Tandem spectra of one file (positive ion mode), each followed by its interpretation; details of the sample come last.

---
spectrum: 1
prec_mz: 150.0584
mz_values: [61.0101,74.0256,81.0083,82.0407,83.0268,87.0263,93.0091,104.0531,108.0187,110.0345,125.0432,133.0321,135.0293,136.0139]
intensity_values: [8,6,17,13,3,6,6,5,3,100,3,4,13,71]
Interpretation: Ion formula probably C5H12NO2S+. Some main peaks are unassigned, so the spectrum may be mixed. RT = 0.3 min

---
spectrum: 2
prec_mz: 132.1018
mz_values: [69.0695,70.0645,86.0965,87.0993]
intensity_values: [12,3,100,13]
annotation: ["C5H9+ loss of CH5NO2",null,"C5H12N+ loss of CH2O2",null]
Interpretation: [M+H]+ of C6H13NO2; a weak lead is Leucine, CC(C)CC(N)C(=O)O or something close to it. Class: Carboxylic acids and derivatives. RT = 0.4 min.
Possible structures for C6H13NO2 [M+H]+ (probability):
- Leucine, CC(C)CC(N)C(=O)O 0.56
- Isoleucine, CCC(C)C(N)C(=O)O 0.08
- something else 0.36

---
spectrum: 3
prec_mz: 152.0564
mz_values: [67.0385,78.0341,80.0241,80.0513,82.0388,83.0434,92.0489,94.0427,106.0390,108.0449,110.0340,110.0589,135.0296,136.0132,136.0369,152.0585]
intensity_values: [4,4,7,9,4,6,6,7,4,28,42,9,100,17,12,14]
annotation: [null,null,"C3H2N3+ loss of C2H4N2O",null,null,null,null,null,null,null,"C4H4N3O+ loss of CH2N2",null,"C5H3N4O+ loss of NH3",null,"C5H4N4O+•",null]
Interpretation: The ion is C5H6N5O+. Class: Imidazopyrimidines. A better scan would help confirm this. RT = 0.4 min

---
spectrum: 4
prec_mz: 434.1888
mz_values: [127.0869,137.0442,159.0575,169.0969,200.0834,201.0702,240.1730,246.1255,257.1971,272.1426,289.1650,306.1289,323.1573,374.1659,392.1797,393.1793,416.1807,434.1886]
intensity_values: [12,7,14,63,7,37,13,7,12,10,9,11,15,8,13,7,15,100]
annotation: ["C6H11N2O+","C5H13S2+",null,"C8H13N2O2+","C13H12O2+•",null,null,null,"C12H25N4O2+","C12H22N3O2S+",null,null,"C12H27N4O2S2+",null,null,null,null,"precursor"]
Interpretation: Likely formula C17H31N5O4S2 ([M+H]+, ion C17H32N5O4S2+). A better scan would help confirm this. RT = 0.4 min

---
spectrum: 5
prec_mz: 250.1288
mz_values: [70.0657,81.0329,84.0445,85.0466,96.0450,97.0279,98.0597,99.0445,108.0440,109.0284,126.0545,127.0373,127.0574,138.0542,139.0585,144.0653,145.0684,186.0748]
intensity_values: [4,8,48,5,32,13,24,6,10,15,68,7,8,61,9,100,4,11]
annotation: ["C4H8N+","C5H5O+","C4H6NO+",null,"C5H6NO+","C5H5O2+","C5H8NO+","C5H7O2+","C6H6NO+","C6H5O2+","C6H8NO2+",null,null,"C7H8NO2+",null,"C6H10NO3+",null,null]
Interpretation: [M+H]+ of C10H19NO6; best candidate, uncertain: CCOC1OC(CO)C(O)C(O)C1NC(C)=O. Class: Organooxygen compounds. RT = 0.5 min.
Possible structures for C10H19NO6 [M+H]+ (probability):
- CCOC1OC(CO)C(O)C(O)C1NC(C)=O 0.61
- COC1OC(CO)C(O)C(OC)C1NC(C)=O 0.05
- something else 0.34

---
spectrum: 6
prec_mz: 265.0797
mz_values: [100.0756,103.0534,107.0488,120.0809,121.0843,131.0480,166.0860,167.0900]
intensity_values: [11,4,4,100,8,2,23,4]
annotation: ["C5H10NO+","C8H7+",null,"C8H10N+",null,null,"C9H12NO2+ loss of CH2NNaO3",null]
Interpretation: [M+Na]+ of C10H14N2O5; a weak lead is 5-Methyl-3-deoxyuridine, Cc1cn(C2OC(CO)CC2O)c(=O)[nH]c1=O or something close to it. Another ion of the same compound would help confirm this. RT = 0.5 min

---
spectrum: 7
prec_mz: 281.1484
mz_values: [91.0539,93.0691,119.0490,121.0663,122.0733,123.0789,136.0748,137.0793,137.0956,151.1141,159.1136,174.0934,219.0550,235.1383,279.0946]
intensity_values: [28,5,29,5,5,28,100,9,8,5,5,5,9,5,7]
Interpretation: By mass alone: 137.0956 C9H13O+, 91.0539 C7H7+. Formula: undetermined. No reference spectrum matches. RT = 0.7 min

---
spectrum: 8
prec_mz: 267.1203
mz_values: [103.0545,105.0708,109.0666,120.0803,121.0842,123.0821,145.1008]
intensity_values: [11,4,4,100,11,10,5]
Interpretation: By mass alone: 120.0803 C8H10N+, 103.0545 C8H7+. Formula: undetermined. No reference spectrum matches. RT = 1.8 min

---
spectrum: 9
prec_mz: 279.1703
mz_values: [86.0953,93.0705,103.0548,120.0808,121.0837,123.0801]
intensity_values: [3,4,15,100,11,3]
annotation: [null,null,"C8H7+","C8H10N+",null,null]
Interpretation: [M+H]+ of C15H22N2O3; a weak lead is 2-[[(2S)-2-amino-3-phenylpropanoyl]amino]hexanoic acid, CCCCC(NC(=O)C(N)Cc1ccccc1)C(=O)O or something close to it. RT = 3.3 min

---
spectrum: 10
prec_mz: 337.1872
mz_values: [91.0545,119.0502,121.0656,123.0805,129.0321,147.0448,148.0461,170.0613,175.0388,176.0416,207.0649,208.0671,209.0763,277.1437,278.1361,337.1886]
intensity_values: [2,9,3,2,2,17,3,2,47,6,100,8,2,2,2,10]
annotation: [null,null,null,null,null,"C9H7O2+",null,null,"C10H7O3+",null,"C11H11O4+",null,null,null,null,"precursor"]
Interpretation: [M+H]+ of C16H24N4O4; best candidate, uncertain: Sinapoylagmatine, COc1cc(C=CC(=O)NCCCCN=C(N)N)cc(OC)c1O. RT = 3.4 min.
Possible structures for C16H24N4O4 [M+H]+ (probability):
- Sinapoylagmatine, COc1cc(C=CC(=O)NCCCCN=C(N)N)cc(OC)c1O 0.65
- something else 0.35

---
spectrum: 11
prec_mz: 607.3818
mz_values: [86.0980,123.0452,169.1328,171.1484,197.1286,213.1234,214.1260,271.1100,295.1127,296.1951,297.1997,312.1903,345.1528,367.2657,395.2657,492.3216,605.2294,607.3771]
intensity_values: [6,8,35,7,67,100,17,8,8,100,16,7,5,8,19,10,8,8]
annotation: [null,null,"C9H17N2O+","C9H19N2O+","C10H17N2O2+","C10H17N2O3+",null,null,null,"C13H24N6O2+•",null,null,null,"C14H35N6O5+","C20H35N4O4+","C28H40N6O2+•",null,"precursor"]
Interpretation: [M+H]+ of C30H50N6O7; a weak lead is CC(C)C(NC(=O)C1CCCN1)C(=O)NC(C(=O)NC(C(=O)N1CCCC1C(=O)N1CCCC1C(=O)O)C(C)C)C(C)C or something close to it. RT = 3.7 min.
Possible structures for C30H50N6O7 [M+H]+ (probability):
- CC(C)C(NC(=O)C1CCCN1)C(=O)NC(C(=O)NC(C(=O)N1CCCC1C(=O)N1CCCC1C(=O)O)C(C)C)C(C)C 0.64
- CC(C)C(N)C(=O)N1CCCC1C(=O)NC(C(=O)NC(C(=O)N1CCCC1C(=O)N1CCCC1C(=O)O)C(C)C)C(C)C (in silico) 0.04
- something else 0.32

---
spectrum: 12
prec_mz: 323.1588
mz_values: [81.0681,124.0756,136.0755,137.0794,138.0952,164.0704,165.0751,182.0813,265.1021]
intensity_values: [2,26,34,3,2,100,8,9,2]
annotation: [null,"C7H10NO+","C8H10NO+",null,null,"C9H10NO2+",null,"C9H12NO3+",null]
Interpretation: Ion formula probably C16H23N2O5+. RT = 3.7 min

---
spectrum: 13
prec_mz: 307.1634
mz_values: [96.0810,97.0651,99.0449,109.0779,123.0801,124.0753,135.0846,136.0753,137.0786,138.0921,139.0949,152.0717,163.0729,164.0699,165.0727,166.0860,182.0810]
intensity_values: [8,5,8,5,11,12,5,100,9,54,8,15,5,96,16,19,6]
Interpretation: By mass alone: 136.0753 C8H10NO+, 124.0753 C7H10NO+, 97.0651 C6H9O+, 96.0810 C6H10N+. Formula: undetermined. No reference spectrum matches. RT = 3.9 min

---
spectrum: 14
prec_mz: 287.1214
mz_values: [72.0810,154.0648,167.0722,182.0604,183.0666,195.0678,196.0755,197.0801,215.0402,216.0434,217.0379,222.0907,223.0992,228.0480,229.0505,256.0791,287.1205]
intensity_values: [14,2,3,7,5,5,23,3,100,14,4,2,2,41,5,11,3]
annotation: ["C4H10N+",null,null,"C12H8NO+",null,null,"C13H10NO+ loss of C3H9NS",null,"C12H9NOS+•",null,null,null,null,"C13H10NOS+ loss of C3H9N",null,"C15H14NOS+ loss of CH5N","precursor"]
Interpretation: [M+H]+ of C16H18N2OS; a weak lead is 10-[3-(methylamino)propyl]phenothiazin-3-ol, CNCCCN1c2ccccc2Sc2cc(O)ccc21 or something close to it. RT = 4.2 min.
Possible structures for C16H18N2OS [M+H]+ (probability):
- 10-[3-(methylamino)propyl]phenothiazin-3-ol, CNCCCN1c2ccccc2Sc2cc(O)ccc21 0.18
- something else 0.82

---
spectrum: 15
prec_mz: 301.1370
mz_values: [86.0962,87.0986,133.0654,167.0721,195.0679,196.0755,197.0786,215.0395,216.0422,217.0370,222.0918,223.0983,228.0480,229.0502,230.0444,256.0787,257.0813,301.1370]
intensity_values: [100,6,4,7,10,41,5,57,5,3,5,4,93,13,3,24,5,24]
annotation: ["C5H12N+",null,"C9H9O+",null,null,"C13H10NO+",null,"C12H9NOS+•",null,null,"C15H12NO+ loss of C2H9NS",null,"C13H10NOS+ loss of C4H11N",null,null,"C15H14NOS+ loss of C2H7N",null,"precursor"]
Interpretation: [M+H]+ of C17H20N2OS; a weak lead is 10-[3-(dimethylamino)propyl]phenothiazin-3-ol, CN(C)CCCN1c2ccccc2Sc2cc(O)ccc21 or something close to it. Class: Benzothiazines. RT = 4.3 min.
Possible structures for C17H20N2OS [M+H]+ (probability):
- 10-[3-(dimethylamino)propyl]phenothiazin-3-ol, CN(C)CCCN1c2ccccc2Sc2cc(O)ccc21 0.21
- 10-[3-(dimethylamino)propyl]phenothiazin-2-ol, CN(C)CCCN1c2ccccc2Sc2ccc(O)cc21 0.06
- something else 0.73

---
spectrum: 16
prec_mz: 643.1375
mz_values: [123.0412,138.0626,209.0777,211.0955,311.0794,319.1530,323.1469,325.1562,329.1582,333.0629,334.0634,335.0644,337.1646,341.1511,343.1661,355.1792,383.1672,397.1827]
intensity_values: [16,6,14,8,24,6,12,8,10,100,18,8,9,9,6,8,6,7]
annotation: [null,null,null,null,null,null,null,null,null,null,null,null,null,null,null,null,null,"C16H25N6O6+"]
Interpretation: Ion formula probably C24H28N8NaO8S2+. A better scan would help confirm this. RT = 4.4 min

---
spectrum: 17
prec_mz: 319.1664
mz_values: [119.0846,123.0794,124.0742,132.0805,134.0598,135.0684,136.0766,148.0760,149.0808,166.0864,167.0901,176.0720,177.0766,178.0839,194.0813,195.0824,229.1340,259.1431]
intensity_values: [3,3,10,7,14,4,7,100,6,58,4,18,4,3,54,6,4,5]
annotation: [null,null,null,"C9H10N+","C8H8NO+",null,"C8H10NO+","C9H10NO+",null,"C9H12NO2+",null,null,null,null,"C10H12NO3+",null,null,"C15H19N2O2+ loss of C2H4O2"]
Interpretation: Likely formula C17H22N2O4 ([M+H]+, ion C17H23N2O4+). RT = 4.4 min

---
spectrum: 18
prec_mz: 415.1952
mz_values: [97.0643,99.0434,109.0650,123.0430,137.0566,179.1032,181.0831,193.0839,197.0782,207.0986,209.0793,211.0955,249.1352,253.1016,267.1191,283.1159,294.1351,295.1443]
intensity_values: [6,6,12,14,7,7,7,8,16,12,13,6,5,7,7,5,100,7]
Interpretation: By mass alone: 109.0650 C7H9O+, 97.0643 C6H9O+. Formula: undetermined. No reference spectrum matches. RT = 4.6 min

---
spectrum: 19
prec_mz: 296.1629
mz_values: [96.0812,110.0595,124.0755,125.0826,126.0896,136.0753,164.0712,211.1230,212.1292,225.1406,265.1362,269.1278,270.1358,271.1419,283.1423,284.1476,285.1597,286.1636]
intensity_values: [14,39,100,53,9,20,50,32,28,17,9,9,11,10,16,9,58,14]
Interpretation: By mass alone: 136.0753 C8H10NO+, 124.0755 C7H10NO+, 110.0595 C6H8NO+, 96.0812 C6H10N+. Formula: undetermined. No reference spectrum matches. RT = 4.7 min

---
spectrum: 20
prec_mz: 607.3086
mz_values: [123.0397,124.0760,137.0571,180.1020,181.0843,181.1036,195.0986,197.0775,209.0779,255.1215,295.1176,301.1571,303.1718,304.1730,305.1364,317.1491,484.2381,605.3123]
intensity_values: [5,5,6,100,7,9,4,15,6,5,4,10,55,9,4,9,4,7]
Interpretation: Ion formula probably C30H48NaO11+. Another ion of the same compound would help confirm this. Some main peaks are unassigned, so the spectrum may be mixed. RT = 4.9 min

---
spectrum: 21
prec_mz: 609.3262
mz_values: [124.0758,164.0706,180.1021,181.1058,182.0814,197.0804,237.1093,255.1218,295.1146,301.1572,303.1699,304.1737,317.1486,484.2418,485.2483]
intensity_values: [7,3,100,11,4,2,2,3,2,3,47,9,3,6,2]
annotation: ["C7H10NO+",null,"C10H14NO2+",null,null,null,null,null,null,null,"C17H23N2O3+",null,null,null,null]
Interpretation: Likely formula C33H44N4O7 ([M+H]+, ion C33H45N4O7+). RT = 5.0 min.
Possible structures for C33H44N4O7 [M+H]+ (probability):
- CCC1=C(C)C(Cc2[nH]c(Cc3[nH]c(CC4NC(=O)C(C)=C4CCO)c(C)c3CCC(=O)O)c(CCC(=O)O)c2C)NC1=O 0.30
- CC=C1C(=O)NC(Cc2[nH]c(Cc3[nH]c(=CC4NC(=O)C(C)C4CC)c(=CO)c3CCC(=O)O)c(CCC(=O)O)c2C)C1C 0.04
- CCC1C(=O)NC(Cc2[nH]c(Cc3[nH]c(C=C4NC(=O)C(C)C4CC)c(C)c3CCC(=O)O)c(CCC(=O)O)c2C)C1=CO 0.04
- something else 0.62

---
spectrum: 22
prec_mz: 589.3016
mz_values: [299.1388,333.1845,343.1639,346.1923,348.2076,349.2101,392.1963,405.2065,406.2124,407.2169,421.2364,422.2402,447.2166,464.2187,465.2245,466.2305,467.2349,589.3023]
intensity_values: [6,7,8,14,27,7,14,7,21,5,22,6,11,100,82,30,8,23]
annotation: ["C17H19N2O3+","C23H25O2+","C19H23N2O4+","C24H26O2+•","C22H26N3O+",null,"C23H26N3O3+","C26H29O4+","C24H28N3O3+",null,"C27H33O4+",null,"C28H31O5+","C26H30N3O5+","C26H31N3O5+•",null,null,"precursor"]
Interpretation: Likely formula C33H40N4O6 ([M+H]+, ion C33H41N4O6+). Class: Tetrapyrroles and derivatives. RT = 5.2 min.
Possible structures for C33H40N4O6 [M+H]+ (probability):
- CC=C1C(=CC2=NC(=Cc3[nH]c(CC4NC(=O)C(CC)=C4C)c(C)c3CCC(=O)O)C(CCC(=O)O)=C2C)NC(=O)C1C (in silico) 0.13
- something else 0.87

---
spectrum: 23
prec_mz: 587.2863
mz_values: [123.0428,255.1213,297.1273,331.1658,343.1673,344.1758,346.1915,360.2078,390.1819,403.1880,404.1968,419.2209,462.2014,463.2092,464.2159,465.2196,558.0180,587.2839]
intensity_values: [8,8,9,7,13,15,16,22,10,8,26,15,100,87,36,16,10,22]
annotation: [null,null,"C22H17O+","C18H23N2O4+","C22H21N3O+•","C22H22N3O+","C22H24N3O+",null,"C23H24N3O3+",null,"C24H26N3O3+","C27H31O4+","C26H28N3O5+","C26H29N3O5+•",null,null,null,"precursor"]
Interpretation: Likely formula C33H38N4O6 ([M+H]+, ion C33H39N4O6+). RT = 5.3 min.
Possible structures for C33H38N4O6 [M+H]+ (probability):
- C=CC1=C(C)C(=O)NC1=CC1=NC(=Cc2[nH]c(CC3NC(=O)C(CC)=C3C)c(C)c2CCC(=O)O)C(CCC(=O)O)=C1C (in silico) 0.12
- something else 0.88

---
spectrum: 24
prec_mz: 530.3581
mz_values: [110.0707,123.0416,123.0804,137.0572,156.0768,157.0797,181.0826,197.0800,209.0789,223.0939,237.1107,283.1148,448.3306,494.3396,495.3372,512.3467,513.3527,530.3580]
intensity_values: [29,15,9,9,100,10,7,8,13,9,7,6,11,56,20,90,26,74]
annotation: ["C5H8N3+",null,null,null,"C6H10N3O2+",null,null,null,null,null,null,null,"C29H42N3O+ loss of CH6O4",null,null,"C30H46N3O4+ loss of H2O",null,"precursor"]
Interpretation: [M+H]+ of C30H47N3O5; a weak lead is His-CDCA, CC(CCC(=O)NC(Cc1cnc[nH]1)C(=O)O)C1CCC2C3C(O)CC4CC(O)CCC4(C)C3CCC12C or something close to it. RT = 5.3 min

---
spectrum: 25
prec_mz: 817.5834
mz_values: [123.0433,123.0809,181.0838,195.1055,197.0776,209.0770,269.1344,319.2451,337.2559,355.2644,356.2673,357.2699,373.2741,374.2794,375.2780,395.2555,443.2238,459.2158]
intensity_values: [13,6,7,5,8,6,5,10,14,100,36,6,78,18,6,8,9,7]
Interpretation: Ion formula probably C48H81O10+. A better scan would help confirm this. RT = 5.3 min

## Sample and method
Source given for the study: Homo sapiens
Acquired on: maXis
Extract: ethanol
Method: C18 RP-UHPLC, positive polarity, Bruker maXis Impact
Data set: CIAO C18-LC-MS/MS Positive Polarity
MassIVE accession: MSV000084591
